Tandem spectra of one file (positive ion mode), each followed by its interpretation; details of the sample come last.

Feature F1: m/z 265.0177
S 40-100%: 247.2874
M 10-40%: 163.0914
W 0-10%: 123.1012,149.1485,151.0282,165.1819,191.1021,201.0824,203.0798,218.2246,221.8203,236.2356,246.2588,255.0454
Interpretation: Likely inorganic or metal-containing ion. This scan alone may not settle the call. (p = 0.78). RT = 55.7 min

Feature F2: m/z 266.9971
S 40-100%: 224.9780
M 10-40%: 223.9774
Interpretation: Likely inorganic or metal-containing ion. This scan alone may not settle the call. (p = 0.78). RT = 55.7 min

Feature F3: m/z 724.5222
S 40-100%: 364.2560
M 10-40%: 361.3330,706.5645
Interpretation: Ion formula probably C41H75NO7P+. RT = 56.1 min

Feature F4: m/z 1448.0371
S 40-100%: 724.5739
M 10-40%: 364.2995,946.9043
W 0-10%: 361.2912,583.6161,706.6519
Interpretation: Ion formula probably C82H149N2O14P2+. Another ion of the same compound would help confirm this. Much of the strong signal is not assigned to this ion. RT = 55.5 min

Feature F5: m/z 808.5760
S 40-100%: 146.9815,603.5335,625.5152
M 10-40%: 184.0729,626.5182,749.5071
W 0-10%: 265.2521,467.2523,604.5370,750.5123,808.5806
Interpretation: Ion formula C44H84NNaO8P+; adduct and structure open. Likely class: Glycerophospholipids. (p = 0.95). RT = 55.9 min.
Peak formulas, by exact mass: 146.9815 C2H5NaO4P+ | 265.2521 C18H33O+ | 467.2523 C23H41NaO6P+ | 603.5335 C39H71O4+ | 749.5071 C41H75NaO8P+ loss of C3H9N | 808.5806 precursor

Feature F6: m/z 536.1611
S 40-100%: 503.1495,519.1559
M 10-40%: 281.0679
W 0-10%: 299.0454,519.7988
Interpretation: Likely siloxane background ion. This scan alone may not settle the call. (p = 0.93). RT = 55.6 min

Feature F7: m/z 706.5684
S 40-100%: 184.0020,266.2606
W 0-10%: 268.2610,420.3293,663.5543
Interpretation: Ion formula probably C39H81NO7P+. This scan alone may not settle the call. RT = 55.6 min

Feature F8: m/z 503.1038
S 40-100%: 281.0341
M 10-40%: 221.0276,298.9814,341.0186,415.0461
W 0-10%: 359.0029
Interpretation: Likely siloxane background ion. This scan alone may not settle the call. (p = 0.93). RT = 55.7 min

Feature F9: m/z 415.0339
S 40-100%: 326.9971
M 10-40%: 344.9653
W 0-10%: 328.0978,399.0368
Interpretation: Likely inorganic or metal-containing ion. This scan alone may not settle the call. (p = 0.78). RT = 55.6 min

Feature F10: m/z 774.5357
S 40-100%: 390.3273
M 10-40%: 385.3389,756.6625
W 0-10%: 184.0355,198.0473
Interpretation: Ion formula probably C45H77NO7P+. Likely class: Glycerophospholipids. This scan alone may not settle the call. (p = 0.89). RT = 55.6 min.
Peak formulas, by exact mass: 184.0355 C4H11NO5P+

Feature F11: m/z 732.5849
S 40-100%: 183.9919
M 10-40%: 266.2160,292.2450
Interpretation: Ion formula probably C41H83NO7P+. This scan alone may not settle the call. (p = 0.70). RT = 56.0 min.
Peak formulas, by exact mass: 183.9919 C7H5O4P+•

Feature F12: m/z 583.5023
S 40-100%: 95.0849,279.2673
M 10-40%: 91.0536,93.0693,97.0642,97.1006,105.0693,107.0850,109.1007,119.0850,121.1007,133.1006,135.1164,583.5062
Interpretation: Ion formula probably C39H67O3+. (p = 0.51). RT = 55.5 min.
Peak formulas, by exact mass: 91.0536 C7H7+ | 93.0693 C7H9+ | 95.0849 C7H11+ | 97.0642 C6H9O+ | 97.1006 C7H13+ | 105.0693 C8H9+ | 107.0850 C8H11+ | 109.1007 C8H13+ | 119.0850 C9H11+ | 121.1007 C9H13+ | 133.1006 C10H13+ | 135.1164 C10H15+ | 279.2673 C19H35O+ | 583.5062 precursor

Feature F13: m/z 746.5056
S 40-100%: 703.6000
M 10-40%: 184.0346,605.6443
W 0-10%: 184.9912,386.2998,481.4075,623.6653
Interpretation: Ion formula probably C41H74NNaO7P+. This scan alone may not settle the call. Much of the strong signal is not assigned to this ion. RT = 55.6 min

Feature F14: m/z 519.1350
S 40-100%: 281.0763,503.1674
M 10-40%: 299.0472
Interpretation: Likely siloxane background ion. This scan alone may not settle the call. (p = 0.93). RT = 55.8 min

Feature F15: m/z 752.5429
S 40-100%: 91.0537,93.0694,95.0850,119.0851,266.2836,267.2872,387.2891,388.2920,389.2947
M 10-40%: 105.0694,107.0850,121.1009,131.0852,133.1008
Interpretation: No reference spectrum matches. No confident formula. By mass alone: 133.1008 C10H13+, 131.0852 C10H11+, 121.1009 C9H13+, 119.0851 C9H11+, 107.0850 C8H11+, 105.0694 C8H9+, 95.0850 C7H11+, 93.0694 C7H9+, 91.0537 C7H7+. RT = 55.8 min

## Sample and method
Organism or sample type: Homo sapiens
Mass spectrometer: LTQ Orbitrap Velos
Preparation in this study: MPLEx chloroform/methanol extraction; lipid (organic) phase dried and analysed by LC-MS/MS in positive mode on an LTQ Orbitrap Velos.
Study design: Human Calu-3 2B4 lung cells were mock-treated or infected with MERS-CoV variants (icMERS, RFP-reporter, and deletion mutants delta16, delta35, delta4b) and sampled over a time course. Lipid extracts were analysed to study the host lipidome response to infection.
Method: lipidomics, positive mode
Material: Calu-3 2B4 cells
Time: 7 hours
Treatment: MERS-CoV delta16 mutant infection
Project: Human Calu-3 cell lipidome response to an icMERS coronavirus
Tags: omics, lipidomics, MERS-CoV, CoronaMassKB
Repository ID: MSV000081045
